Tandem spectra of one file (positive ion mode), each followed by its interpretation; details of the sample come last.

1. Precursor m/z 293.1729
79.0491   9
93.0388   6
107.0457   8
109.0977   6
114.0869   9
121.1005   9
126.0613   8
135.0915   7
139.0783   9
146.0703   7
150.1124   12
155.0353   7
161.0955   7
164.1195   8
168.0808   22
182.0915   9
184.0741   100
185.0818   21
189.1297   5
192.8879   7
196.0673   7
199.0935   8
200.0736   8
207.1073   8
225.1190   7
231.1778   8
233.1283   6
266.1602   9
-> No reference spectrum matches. No formula scored well. Small ions: 150.1124 C6H16NO3+, 121.1005 C9H13+. Retention 6.5 min.

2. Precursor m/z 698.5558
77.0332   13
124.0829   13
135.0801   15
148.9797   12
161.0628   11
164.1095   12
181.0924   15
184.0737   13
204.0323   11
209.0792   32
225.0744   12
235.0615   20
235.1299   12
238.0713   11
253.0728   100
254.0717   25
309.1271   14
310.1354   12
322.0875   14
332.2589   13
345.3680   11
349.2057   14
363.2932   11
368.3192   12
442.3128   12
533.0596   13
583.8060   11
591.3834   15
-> Ion formula probably C40H76NO8+. Retention 11.5 min.

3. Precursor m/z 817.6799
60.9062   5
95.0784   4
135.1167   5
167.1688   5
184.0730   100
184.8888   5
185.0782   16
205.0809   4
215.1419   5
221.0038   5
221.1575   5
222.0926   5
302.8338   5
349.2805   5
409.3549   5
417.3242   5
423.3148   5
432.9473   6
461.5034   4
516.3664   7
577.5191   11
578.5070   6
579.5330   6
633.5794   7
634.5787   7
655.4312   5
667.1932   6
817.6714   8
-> Tentatively the lipid PC O-38:2 (C46H90NO7P, [M+NH4]+). Confidence 0.57. Retention 9.6 min.
Fragment ions: 135.1167 C10H15+; 184.0730 C5H15NO4P+; 215.1419 C15H19O+; 222.0926 C15H12NO+; 577.5191 C37H69O4+; 817.6714 C46H94N2O7P+ (precursor)

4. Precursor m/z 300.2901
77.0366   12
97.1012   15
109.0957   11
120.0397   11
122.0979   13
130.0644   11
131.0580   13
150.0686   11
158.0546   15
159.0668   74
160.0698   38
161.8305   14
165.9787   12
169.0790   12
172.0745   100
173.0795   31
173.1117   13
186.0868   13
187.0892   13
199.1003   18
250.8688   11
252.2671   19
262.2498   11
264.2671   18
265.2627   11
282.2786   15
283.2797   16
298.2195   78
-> Ion formula C18H38NO2+; adduct and structure open. Much of the strong signal is not assigned to this ion. Retention 6.5 min.

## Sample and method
Species: Pseudomonas aeruginosa
Instrument: maXis
Study design: Pseudomonas aeruginosa strains were grown as cultures with or without bicarbonate, and the agar medium was sampled at positions through its depth and width (3D sectioning) for metabolomics. The design compares several strains (PAO1, PA14, and two cystic fibrosis isolates) with and without bicarbonate, along with medium controls.
Sample: treatment: bicarbonate; strain: PA14
Title: Bicarbonate and Pseudomonas 3D
Repository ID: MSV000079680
